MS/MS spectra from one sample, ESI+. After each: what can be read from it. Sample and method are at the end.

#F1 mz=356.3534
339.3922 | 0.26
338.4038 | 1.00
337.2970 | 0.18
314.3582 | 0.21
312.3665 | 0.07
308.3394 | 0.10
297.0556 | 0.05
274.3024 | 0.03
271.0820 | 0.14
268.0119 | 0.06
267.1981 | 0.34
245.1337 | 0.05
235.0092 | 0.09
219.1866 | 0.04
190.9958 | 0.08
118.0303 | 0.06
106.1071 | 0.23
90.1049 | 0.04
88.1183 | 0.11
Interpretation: Tentative composition C22H46NO2+. Some main peaks are unassigned, so the spectrum may be mixed. RT = 23.7 min

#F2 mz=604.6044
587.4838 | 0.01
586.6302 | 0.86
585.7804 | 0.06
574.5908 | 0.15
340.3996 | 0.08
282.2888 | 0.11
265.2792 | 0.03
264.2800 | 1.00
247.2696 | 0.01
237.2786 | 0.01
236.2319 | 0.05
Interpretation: Ion formula C40H78NO2+; adduct and structure open. This scan alone may not settle the call. RT = 23.7 min

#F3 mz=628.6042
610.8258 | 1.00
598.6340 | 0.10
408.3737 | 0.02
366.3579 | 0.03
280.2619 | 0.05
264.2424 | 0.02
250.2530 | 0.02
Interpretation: Likely inorganic or metal-containing ion. (p = 0.80). RT = 23.8 min

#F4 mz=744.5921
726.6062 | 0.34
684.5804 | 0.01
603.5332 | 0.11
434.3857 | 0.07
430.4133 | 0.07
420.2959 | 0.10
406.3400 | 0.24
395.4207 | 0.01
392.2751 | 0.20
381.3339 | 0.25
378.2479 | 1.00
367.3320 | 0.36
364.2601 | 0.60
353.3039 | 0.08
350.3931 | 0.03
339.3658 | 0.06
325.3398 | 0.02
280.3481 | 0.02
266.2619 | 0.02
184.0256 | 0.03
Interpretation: Tentative composition C42H83NO7P+. This scan alone may not settle the call. RT = 23.8 min

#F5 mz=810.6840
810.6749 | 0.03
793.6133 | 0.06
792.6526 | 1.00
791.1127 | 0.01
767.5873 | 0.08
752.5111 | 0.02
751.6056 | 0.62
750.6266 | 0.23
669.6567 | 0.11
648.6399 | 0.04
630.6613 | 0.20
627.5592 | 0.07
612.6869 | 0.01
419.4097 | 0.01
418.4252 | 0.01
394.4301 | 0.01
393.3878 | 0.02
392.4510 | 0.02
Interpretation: Tentative composition C48H92NO8+. This scan alone may not settle the call. RT = 23.8 min

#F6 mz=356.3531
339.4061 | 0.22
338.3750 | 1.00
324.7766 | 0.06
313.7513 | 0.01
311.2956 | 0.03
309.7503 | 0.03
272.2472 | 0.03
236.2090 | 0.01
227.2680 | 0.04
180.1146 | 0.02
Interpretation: Tentative composition C22H46NO2+. Some main peaks are unassigned, so the spectrum may be mixed. RT = 23.9 min

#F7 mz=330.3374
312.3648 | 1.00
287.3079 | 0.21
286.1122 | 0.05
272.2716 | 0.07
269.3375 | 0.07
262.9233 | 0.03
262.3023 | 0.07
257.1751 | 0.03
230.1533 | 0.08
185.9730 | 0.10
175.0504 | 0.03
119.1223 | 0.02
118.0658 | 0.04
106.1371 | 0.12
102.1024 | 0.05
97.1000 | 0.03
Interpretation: Tentative composition C20H44NO2+. Some main peaks are unassigned, so the spectrum may be mixed. RT = 23.9 min

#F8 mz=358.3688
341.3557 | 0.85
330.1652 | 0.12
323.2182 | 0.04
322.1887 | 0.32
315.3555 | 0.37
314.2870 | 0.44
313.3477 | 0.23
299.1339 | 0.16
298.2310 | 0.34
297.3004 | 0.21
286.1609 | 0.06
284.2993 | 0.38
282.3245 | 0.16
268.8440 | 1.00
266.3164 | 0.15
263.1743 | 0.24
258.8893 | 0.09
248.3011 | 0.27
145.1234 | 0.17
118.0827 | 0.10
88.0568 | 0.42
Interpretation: Ion formula C22H48NO2+; adduct and structure open. RT = 24.0 min

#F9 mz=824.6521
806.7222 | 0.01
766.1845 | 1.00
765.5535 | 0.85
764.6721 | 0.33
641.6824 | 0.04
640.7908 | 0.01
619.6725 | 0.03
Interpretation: Tentative composition C46H92NNaO7P+. Another ion of the same compound would help confirm this. Some main peaks are unassigned, so the spectrum may be mixed. RT = 24.1 min

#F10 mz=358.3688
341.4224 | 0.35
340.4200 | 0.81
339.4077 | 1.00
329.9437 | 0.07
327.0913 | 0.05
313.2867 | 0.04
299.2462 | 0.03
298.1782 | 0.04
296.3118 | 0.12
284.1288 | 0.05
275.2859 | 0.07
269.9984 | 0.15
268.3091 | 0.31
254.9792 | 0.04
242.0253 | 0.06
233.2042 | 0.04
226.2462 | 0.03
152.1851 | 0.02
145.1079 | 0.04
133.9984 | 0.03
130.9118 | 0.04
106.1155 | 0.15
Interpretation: Tentative composition C22H48NO2+. Some main peaks are unassigned, so the spectrum may be mixed. RT = 24.1 min

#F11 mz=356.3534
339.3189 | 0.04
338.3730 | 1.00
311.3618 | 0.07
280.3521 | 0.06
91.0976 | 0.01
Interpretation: Ion formula C22H46NO2+; adduct and structure open. Some main peaks are unassigned, so the spectrum may be mixed. RT = 24.2 min

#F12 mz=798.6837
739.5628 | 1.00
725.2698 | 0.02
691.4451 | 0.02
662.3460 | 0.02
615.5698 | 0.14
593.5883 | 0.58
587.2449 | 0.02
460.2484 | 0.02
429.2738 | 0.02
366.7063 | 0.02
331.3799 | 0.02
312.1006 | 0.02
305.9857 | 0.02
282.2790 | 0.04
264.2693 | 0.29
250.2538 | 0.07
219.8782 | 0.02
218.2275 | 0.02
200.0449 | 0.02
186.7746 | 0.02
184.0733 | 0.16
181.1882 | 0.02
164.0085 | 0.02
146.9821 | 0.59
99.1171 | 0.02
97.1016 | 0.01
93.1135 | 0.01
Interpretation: Tentative composition C47H92NO8+. This scan alone may not settle the call. RT = 24.2 min

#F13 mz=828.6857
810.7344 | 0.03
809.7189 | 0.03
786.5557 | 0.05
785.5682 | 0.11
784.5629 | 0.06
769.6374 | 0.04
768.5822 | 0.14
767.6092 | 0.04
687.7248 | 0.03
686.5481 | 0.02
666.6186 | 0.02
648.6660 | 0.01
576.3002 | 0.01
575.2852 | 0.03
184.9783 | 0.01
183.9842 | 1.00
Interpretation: Tentative composition C48H95NO7P+. This scan alone may not settle the call. RT = 24.2 min

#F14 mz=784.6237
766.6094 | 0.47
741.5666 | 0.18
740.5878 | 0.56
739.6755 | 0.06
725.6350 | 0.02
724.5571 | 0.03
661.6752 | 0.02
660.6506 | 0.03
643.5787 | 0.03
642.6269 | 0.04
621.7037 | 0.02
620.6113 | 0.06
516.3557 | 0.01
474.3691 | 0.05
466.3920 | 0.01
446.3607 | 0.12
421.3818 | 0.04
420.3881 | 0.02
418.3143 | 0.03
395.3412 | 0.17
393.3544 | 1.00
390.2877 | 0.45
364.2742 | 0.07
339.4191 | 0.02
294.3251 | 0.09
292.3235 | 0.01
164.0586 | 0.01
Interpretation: Tentative composition C45H87NO7P+. This scan alone may not settle the call. RT = 24.3 min

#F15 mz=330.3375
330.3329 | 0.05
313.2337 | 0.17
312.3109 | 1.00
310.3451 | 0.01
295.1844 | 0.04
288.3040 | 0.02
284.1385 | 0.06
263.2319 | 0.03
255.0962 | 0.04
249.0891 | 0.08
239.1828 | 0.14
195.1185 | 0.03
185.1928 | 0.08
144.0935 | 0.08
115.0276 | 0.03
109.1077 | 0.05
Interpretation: Tentative composition C20H44NO2+. This scan alone may not settle the call. Some main peaks are unassigned, so the spectrum may be mixed. RT = 24.3 min

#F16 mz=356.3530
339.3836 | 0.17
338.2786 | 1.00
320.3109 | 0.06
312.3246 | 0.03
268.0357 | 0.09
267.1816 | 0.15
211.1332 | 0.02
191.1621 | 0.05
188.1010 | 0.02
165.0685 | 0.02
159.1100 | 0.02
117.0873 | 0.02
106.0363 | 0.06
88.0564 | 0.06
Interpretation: Ion formula C22H46NO2+; adduct and structure open. Some main peaks are unassigned, so the spectrum may be mixed. RT = 24.3 min

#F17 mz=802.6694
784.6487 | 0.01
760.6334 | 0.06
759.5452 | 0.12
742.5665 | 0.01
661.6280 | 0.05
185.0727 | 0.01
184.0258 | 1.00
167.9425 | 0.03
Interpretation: Ion formula C46H93NO7P+; adduct and structure open. This scan alone may not settle the call. RT = 24.3 min

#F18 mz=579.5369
579.5359 | 1.00 <precursor>
267.2692 | 0.10 <C18H35O+>
249.2586 | 0.03 <C18H33+>
239.2378 | 0.16 <C16H31O+>
221.2272 | 0.03 <C16H29+>
179.1802 | 0.01
165.1645 | 0.03 <C12H21+>
151.1488 | 0.04 <C11H19+>
139.1484 | 0.01
137.1330 | 0.10 <C10H17+>
127.1483 | 0.01
125.1328 | 0.03 <C9H17+>
123.1173 | 0.19 <C9H15+>
113.1327 | 0.01
111.1172 | 0.10 <C8H15+>
109.1015 | 0.35 <C8H13+>
99.1171 | 0.02
99.0808 | 0.01
97.1015 | 0.23 <C7H13+>
95.0858 | 0.51 <C7H11+>
Interpretation: Tentative composition C37H71O4+. RT = 24.4 min

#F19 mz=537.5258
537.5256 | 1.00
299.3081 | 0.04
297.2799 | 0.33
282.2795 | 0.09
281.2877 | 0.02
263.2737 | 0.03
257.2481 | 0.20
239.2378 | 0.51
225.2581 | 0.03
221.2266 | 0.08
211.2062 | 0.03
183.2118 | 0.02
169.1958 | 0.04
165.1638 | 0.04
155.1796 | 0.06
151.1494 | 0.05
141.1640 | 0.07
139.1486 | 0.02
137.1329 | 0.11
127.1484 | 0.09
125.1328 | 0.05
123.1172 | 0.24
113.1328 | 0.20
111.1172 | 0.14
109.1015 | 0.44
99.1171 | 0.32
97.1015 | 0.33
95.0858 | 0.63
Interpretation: Candidate ion formulas, none certain: C35H69O3+ 0.89. Top candidate: [M+H]+ of C35H68O3. Under C35H69O3+: peaks explained: 297.2799 C19H37O2+, 263.2737 C19H35+, 257.2481 C16H33O2+, 239.2378 C16H31O+, 225.2581 C16H33+, 221.2266 C16H29+, 211.2062 C14H27O+, 169.1958 C12H25+, 165.1638 C12H21+, 155.1796 C11H23+, 151.1494 C11H19+, 141.1640 C10H21+, 137.1329 C10H17+, 127.1484 C9H19+, 125.1328 C9H17+, 123.1172 C9H15+, 113.1328 C8H17+, 111.1172 C8H15+, 109.1015 C8H13+, 99.1171 C7H15+, 97.1015 C7H13+, 95.0858 C7H11+. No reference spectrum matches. RT = 24.4 min

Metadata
Organism: Homo sapiens
Instrument: LTQ Orbitrap Velos
This injection: treatment: viral protein orf9c plasmid; strain: HEK293T; material: cells; time: 48 h
Dataset: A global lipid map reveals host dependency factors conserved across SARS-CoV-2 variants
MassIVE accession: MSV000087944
